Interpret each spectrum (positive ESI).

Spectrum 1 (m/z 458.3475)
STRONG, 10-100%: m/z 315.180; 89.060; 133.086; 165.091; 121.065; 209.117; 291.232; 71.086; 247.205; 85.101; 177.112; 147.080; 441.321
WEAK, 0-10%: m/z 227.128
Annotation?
Losses from the precursor: NH3 to 441.321. Assigned ions: 315.180 C16H27O6+, 165.091 C10H13O2+, 121.065 C8H9O+. [M+NH4]+ of C25H44O6; a weak lead is CCCCCCCCCc1ccc(OCCOCCOCCOCCOCCO)cc1 or something close to it. Likely class: Benzene and substituted derivatives. RT 922 s.
Candidates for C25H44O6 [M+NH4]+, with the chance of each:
CCCCCCC(C)(C)c1ccc(OCCOCCOCCOCCOCCO)cc1 0.28
CCCCCCCCCc1ccc(OCCOCCOCCOCCOCCO)cc1 0.14
something else 0.58

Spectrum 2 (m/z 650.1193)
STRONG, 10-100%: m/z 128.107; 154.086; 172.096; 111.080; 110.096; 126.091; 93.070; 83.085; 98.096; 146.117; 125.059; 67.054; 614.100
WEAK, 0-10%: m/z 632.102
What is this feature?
Candidate ion formulas, none certain: C24H28NO20+ (89% of fragment height). Under C24H28NO20+: fragment formulas: 172.096 C8H14NO3+, 154.086 C8H12NO2+, 111.080 C7H11O+, 93.070 C7H9+. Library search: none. RT 922 s.

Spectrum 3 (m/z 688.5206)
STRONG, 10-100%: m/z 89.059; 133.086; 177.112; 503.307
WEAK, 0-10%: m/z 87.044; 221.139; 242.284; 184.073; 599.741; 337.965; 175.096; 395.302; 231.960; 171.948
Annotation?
Fragment formulas: 242.284 C16H36N+, 177.112 C8H17O4+, 133.086 C6H13O3+, 89.059 C4H9O2+, 87.044 C4H7O2+. C34H74NO12+; most likely C34H70O12 as [M+NH4]+. No structure assigned. Likely class: Organooxygen compounds. RT 924 s.
Candidates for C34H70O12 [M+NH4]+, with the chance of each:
CCCCCCCCCCCCOCCOCCOCCOCCOCCOCCOCCOCCOCCOCCOCCO 0.36
CCCCCCCCCCC(C)OCCOCCOCCOCCOCCOCCOCCOCCOCCOCCOCCO (in silico) 0.04
something else 0.60

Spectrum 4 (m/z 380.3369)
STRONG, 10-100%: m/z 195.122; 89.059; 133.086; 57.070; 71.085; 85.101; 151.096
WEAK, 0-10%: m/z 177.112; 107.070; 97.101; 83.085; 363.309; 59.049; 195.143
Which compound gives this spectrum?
Peaks explained: 195.122 C8H19O5+, 71.085 C5H11+, 57.070 C4H9+. Likely 3,6,9,12-Tetraoxatetracosan-1-ol, CCCCCCCCCCCCOCCOCCOCCOCCO or a close isomer (C20H42O5, [M+NH4]+). RT 925 s.
Candidates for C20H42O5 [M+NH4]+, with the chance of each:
3,6,9,12-Tetraoxatetracosan-1-ol, CCCCCCCCCCCCOCCOCCOCCOCCO 0.80
2-[2-[2-[2-(5-methylundecoxy)ethoxy]ethoxy]ethoxy]ethanol, CCCCCCC(C)CCCCOCCOCCOCCOCCO 0.05
something else 0.15

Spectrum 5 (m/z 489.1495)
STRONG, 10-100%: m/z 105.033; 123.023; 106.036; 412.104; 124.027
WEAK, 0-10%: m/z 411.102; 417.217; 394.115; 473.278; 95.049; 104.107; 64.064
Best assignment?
Peaks explained: 411.102 C26H16FO4+, 105.033 C7H5O+. Tentative composition C32H22FO4+. RT 925 s.

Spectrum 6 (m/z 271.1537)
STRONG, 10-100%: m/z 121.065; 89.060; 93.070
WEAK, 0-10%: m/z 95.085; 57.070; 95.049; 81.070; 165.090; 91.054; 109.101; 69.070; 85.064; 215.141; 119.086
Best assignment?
Fragments: 121.065 C8H9O+, 95.085 C7H11+, 95.049 C6H7O+, 93.070 C7H9+, 89.060 C4H9O2+, 57.070 C4H9+. [M+H]+ of C14H22O5, probably 2-[2-[2-(2-phenoxyethoxy)ethoxy]ethoxy]ethanol, OCCOCCOCCOCCOc1ccccc1. Likely class: Phenol ethers. RT 926 s.
Candidates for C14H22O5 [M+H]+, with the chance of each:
2-[2-[2-(2-phenoxyethoxy)ethoxy]ethoxy]ethanol, OCCOCCOCCOCCOc1ccccc1 0.73
something else 0.27

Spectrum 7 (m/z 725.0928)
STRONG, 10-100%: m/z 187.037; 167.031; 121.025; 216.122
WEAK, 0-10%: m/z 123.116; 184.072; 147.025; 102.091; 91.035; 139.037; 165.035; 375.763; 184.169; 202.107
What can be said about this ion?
Small ions: 123.116 C9H15+, 102.091 C5H12NO+. No confident formula. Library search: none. RT 926 s.

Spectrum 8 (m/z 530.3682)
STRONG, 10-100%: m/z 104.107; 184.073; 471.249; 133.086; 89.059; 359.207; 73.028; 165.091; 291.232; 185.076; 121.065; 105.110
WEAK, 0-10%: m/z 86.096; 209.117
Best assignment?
Small ions: 165.091 C10H13O2+, 133.086 C6H13O3+, 121.065 C8H9O+, 104.107 C5H14NO+, 89.059 C4H9O2+, 86.096 C5H12N+, 73.028 C3H5O2+. Often a marker: 133.086 (polyethylene glycol unit), 104.107 (choline), 89.059 (polyethylene glycol unit); isomers are possible. Candidate ion formulas, none certain: C28H52NO8+ (76% of fragment height). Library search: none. RT 928 s.

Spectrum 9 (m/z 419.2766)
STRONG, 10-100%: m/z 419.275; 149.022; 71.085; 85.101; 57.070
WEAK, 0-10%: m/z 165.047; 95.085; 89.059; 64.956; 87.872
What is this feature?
C23H40NaO5+; most likely C23H40O5 as [M+Na]+. No structure assigned. Another ion of the same compound would help confirm this. RT 928 s.

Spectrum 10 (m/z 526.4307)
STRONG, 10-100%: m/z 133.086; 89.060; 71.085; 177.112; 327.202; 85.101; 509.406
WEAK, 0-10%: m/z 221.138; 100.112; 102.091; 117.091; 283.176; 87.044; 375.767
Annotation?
Assigned ions: 327.202 C14H31O8+, 85.101 C6H13+, 71.085 C5H11+. [M+NH4]+ of C27H56O8; a weak lead is CCCCCCCCCCCCCOCCOCCOCCOCCOCCOCCOCCO or something close to it. Likely class: Organooxygen compounds. RT 929 s.
Candidates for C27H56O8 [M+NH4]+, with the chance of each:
CCCCCCCCCCCCCOCCOCCOCCOCCOCCOCCOCCO 0.67
CC(C)CCCCCCCCCCOCCOCCOCCOCCOCCOCCOCCO 0.04
something else 0.29

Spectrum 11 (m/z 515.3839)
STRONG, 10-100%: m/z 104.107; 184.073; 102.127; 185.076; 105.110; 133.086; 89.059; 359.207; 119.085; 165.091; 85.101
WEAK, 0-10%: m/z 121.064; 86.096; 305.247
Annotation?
Small ions: 165.091 C10H13O2+, 133.086 C6H13O3+, 121.064 C8H9O+, 119.085 C9H11+, 104.107 C5H14NO+, 102.127 C6H16N+, 89.059 C4H9O2+, 85.101 C6H13+. Often a marker: 133.086 (polyethylene glycol unit), 104.107 (choline), 89.059 (polyethylene glycol unit); isomers are possible. No confident formula. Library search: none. RT 929 s.

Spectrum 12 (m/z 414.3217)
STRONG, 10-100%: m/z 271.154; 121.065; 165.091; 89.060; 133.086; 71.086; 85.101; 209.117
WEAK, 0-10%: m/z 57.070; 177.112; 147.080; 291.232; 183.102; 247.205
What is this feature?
Main product ions: 271.154 C14H23O5+, 165.091 C10H13O2+, 121.065 C8H9O+, 71.086 C5H11+. C23H44NO5+; most likely C23H40O5 as [M+NH4]+. No structure assigned. RT 930 s.
Candidates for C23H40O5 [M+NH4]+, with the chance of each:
CCCCCCC(C)(C)c1ccc(OCCOCCOCCOCCO)cc1 0.30
something else 0.70

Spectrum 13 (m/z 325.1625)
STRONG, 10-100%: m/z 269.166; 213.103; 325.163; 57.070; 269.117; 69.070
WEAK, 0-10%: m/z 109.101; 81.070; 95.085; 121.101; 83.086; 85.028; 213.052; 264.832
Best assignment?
Tentative composition C15H26NaO6+. The call may need more than this one scan. Some main peaks are unassigned, so the spectrum may be mixed. RT 930 s.

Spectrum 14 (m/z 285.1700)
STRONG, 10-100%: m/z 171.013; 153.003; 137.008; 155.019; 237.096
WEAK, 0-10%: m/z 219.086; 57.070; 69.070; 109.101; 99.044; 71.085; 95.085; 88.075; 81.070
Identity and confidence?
Tentative composition C15H25O5+. This scan alone may not settle the call. Some main peaks are unassigned, so the spectrum may be mixed. RT 931 s.

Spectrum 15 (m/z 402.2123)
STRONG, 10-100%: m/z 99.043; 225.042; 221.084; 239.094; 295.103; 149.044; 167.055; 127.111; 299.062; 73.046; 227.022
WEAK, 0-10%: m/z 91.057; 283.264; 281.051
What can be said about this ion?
Likely siloxane background ion. RT 931 s.

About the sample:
Organism: Homo sapiens
MS platform: Orbitrap Eclipse
Material: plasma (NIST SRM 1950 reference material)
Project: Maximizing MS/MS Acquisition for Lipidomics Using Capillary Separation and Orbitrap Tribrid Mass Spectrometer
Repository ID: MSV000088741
